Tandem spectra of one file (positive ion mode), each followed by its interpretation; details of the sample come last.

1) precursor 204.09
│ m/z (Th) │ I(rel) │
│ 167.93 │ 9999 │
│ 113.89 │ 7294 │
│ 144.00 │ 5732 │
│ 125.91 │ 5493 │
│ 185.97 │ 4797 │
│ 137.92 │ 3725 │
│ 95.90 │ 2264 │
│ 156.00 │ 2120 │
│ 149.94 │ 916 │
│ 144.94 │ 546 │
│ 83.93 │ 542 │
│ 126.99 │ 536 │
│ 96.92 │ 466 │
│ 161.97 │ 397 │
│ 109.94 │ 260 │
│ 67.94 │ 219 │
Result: Tentative composition C8H14NO5+. This spectrum alone may not be enough to confirm it. Retention 5493 s. Energy setting: 35.

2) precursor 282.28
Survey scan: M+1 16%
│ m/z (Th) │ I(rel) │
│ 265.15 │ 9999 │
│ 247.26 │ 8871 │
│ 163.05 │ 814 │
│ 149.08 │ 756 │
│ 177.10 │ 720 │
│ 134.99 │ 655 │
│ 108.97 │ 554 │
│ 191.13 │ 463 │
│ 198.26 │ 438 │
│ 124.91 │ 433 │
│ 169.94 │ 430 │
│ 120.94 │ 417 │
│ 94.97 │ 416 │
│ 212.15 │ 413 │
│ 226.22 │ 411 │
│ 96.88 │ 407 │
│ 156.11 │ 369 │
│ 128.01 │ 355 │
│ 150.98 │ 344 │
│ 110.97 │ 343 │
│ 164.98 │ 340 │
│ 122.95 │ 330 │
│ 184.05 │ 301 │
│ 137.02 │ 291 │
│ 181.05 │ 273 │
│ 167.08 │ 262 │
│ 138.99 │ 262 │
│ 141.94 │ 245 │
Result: Tentative composition C18H36NO+. This spectrum alone may not be enough to confirm it. Retention 5453 s. Energy setting: 35.

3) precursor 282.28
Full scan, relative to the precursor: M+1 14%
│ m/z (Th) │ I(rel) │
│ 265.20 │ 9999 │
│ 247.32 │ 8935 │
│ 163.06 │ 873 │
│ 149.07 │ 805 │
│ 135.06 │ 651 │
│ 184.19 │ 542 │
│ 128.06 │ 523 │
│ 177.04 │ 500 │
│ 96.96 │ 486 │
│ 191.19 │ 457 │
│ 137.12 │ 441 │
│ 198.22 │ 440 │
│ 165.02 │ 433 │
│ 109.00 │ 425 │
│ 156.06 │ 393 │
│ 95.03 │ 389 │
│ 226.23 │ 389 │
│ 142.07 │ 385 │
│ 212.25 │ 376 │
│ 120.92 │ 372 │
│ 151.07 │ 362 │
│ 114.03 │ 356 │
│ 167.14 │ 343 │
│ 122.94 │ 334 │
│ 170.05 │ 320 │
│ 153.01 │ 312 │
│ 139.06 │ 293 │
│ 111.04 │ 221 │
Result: Tentative composition C18H36NO+. This spectrum alone may not be enough to confirm it. Retention 5509 s. Energy setting: 35.

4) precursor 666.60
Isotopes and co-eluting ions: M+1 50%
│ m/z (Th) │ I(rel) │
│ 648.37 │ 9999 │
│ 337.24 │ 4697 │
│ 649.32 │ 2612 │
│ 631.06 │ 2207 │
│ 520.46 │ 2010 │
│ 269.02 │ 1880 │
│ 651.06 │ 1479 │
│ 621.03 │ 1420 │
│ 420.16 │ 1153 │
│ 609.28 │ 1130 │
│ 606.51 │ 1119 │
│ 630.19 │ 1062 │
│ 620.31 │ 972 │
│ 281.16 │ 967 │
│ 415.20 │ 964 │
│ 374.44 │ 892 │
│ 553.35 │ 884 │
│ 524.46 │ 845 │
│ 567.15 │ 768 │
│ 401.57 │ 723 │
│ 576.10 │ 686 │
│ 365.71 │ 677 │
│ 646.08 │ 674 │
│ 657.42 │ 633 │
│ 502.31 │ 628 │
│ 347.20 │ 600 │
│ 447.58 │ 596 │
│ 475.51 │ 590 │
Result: Tentative composition C41H80NO5+. This spectrum alone may not be enough to confirm it. Retention 5592 s. Energy setting: 35.

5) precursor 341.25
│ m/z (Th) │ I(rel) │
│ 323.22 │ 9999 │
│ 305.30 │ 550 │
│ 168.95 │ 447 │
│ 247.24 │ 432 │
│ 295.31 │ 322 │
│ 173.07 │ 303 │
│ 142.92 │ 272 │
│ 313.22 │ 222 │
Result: Tentative composition C23H33O2+. This spectrum alone may not be enough to confirm it. Retention 5527 s. Energy setting: 35.

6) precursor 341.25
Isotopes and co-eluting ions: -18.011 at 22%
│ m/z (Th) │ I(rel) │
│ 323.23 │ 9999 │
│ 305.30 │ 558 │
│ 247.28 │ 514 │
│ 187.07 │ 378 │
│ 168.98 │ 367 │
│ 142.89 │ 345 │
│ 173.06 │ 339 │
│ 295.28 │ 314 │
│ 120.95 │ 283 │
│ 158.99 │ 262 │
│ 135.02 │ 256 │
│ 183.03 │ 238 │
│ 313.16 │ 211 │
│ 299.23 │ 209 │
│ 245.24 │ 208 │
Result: Tentative composition C23H33O2+. This spectrum alone may not be enough to confirm it. Retention 5476 s. Energy setting: 35.

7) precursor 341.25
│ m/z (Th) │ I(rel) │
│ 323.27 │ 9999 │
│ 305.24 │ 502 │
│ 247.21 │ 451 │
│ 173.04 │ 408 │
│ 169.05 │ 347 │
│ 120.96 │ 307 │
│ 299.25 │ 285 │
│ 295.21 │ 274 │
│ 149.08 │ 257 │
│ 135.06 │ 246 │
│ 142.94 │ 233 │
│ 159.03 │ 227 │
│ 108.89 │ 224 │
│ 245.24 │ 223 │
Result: Tentative composition C23H33O2+. This spectrum alone may not be enough to confirm it. Retention 5529 s. Energy setting: 35.

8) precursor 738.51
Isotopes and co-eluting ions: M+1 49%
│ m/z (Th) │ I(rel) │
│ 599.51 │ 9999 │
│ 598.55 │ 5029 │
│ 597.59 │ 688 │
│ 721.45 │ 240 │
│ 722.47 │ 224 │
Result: Tentative composition C39H74NNaO8P+. This spectrum alone may not be enough to confirm it. Retention 5611 s. Energy setting: 35.

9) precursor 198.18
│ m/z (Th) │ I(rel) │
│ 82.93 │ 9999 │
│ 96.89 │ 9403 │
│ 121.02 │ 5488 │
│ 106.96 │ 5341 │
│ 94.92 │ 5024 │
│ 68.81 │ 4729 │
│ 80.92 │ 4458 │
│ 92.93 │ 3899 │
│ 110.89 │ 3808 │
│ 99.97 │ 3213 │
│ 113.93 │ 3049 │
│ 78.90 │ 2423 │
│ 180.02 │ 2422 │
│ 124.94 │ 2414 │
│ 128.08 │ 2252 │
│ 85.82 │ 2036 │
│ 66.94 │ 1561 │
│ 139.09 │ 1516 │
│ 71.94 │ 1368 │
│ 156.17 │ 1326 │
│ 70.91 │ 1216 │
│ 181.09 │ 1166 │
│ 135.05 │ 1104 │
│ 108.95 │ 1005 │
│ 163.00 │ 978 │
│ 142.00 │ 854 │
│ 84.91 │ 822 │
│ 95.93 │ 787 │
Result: Tentative composition C12H24NO+. This spectrum alone may not be enough to confirm it. Retention 5596 s. Energy setting: 35.

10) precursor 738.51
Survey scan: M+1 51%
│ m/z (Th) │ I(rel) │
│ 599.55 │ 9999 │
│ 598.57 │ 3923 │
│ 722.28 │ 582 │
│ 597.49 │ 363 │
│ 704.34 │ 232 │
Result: Tentative composition C41H73NO8P+. This spectrum alone may not be enough to confirm it. Retention 5588 s. Energy setting: 35.

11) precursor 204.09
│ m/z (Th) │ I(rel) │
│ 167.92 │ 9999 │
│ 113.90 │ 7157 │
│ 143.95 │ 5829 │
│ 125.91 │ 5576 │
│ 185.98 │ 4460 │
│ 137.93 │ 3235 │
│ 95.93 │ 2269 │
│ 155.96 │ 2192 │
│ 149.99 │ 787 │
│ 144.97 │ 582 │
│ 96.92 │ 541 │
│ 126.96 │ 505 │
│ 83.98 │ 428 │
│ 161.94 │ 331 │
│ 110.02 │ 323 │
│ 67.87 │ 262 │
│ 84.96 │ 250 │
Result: Tentative composition C8H14NO5+. This spectrum alone may not be enough to confirm it. Retention 5500 s. Energy setting: 35.

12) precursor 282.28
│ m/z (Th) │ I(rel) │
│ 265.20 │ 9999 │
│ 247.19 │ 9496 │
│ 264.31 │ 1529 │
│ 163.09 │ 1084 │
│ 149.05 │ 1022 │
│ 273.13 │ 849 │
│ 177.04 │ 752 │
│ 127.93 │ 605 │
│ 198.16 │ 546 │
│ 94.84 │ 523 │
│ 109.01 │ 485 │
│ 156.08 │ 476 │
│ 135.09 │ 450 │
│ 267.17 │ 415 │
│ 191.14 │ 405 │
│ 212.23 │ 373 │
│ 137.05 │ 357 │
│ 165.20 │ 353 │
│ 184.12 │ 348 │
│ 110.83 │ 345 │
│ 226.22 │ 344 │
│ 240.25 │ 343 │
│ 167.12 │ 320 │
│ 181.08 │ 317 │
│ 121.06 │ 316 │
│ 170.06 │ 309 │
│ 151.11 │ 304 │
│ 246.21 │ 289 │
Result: Tentative composition C18H36NO+. This spectrum alone may not be enough to confirm it. Retention 5488 s. Energy setting: 35.

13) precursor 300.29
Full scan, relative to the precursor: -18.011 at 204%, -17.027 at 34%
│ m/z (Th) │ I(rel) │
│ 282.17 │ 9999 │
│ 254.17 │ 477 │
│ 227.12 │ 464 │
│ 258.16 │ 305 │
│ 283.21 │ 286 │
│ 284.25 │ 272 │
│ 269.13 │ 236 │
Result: Tentative composition C18H38NO2+. This spectrum alone may not be enough to confirm it. Retention 5511 s. Energy setting: 35.

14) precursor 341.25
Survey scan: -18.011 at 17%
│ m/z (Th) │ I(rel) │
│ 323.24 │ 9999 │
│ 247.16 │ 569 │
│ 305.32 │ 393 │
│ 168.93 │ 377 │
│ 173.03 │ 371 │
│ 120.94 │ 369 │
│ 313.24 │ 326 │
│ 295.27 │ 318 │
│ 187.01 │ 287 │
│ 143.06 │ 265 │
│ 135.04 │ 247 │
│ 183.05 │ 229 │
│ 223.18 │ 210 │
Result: Tentative composition C23H33O2+. This spectrum alone may not be enough to confirm it. Retention 5499 s. Energy setting: 35.

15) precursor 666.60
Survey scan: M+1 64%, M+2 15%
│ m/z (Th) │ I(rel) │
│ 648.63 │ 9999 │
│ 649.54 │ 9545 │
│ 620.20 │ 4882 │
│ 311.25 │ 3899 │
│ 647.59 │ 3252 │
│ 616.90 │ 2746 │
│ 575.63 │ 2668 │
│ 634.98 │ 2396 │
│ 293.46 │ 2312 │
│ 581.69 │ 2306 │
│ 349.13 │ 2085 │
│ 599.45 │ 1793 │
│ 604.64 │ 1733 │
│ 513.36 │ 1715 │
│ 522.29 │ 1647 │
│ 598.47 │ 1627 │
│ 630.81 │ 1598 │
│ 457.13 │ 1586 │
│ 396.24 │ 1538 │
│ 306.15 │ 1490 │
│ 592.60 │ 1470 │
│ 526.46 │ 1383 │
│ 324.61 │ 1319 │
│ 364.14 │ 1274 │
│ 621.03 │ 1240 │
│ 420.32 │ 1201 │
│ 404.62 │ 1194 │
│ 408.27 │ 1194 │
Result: Tentative composition C41H80NO5+. This spectrum alone may not be enough to confirm it. Retention 5616 s. Energy setting: 35.

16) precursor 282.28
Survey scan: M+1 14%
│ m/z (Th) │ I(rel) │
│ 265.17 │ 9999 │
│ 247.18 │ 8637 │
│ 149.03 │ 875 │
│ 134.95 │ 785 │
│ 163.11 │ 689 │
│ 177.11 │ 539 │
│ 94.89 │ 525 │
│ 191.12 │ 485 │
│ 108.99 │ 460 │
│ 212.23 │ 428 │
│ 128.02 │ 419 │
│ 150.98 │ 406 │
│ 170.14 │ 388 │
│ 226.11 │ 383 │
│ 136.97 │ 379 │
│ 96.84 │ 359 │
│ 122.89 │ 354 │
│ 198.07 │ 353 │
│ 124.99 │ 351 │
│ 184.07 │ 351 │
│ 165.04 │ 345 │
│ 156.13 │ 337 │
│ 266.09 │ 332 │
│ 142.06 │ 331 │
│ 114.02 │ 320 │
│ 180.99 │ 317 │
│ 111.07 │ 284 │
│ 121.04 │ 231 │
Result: Tentative composition C18H36NO+. This spectrum alone may not be enough to confirm it. Retention 5517 s. Energy setting: 35.

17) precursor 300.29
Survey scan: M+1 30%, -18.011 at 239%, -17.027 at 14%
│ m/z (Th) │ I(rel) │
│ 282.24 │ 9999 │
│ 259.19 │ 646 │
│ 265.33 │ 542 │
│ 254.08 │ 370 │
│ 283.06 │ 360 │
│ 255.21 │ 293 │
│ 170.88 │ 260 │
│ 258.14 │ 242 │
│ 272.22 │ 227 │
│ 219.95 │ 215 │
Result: Tentative composition C18H38NO2+. This spectrum alone may not be enough to confirm it. Retention 5460 s. Energy setting: 35.

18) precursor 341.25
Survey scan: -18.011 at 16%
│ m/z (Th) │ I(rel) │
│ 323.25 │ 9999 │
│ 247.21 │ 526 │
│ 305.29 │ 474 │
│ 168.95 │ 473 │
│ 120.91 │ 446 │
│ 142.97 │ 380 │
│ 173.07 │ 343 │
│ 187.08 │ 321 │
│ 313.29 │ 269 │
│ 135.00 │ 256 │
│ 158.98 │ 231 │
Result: Tentative composition C23H33O2+. This spectrum alone may not be enough to confirm it. Retention 5496 s. Energy setting: 35.

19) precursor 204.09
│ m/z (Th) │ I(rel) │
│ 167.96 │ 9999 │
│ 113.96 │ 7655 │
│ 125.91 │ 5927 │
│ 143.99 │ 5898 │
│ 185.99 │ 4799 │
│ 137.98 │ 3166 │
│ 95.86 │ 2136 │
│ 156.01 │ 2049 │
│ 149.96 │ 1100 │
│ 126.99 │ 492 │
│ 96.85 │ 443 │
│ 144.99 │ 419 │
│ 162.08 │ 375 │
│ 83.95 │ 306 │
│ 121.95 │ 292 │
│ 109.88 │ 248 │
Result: Tentative composition C8H14NO5+. This spectrum alone may not be enough to confirm it. Retention 5458 s. Energy setting: 35.

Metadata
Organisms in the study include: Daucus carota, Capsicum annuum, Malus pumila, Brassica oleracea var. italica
Instrument: LTQ-FT (Thermo Fisher Scientific)
This injection: tissue: fruit; isolate: KDRI2022_SE62_KP001; organism: Malus pumila
Study: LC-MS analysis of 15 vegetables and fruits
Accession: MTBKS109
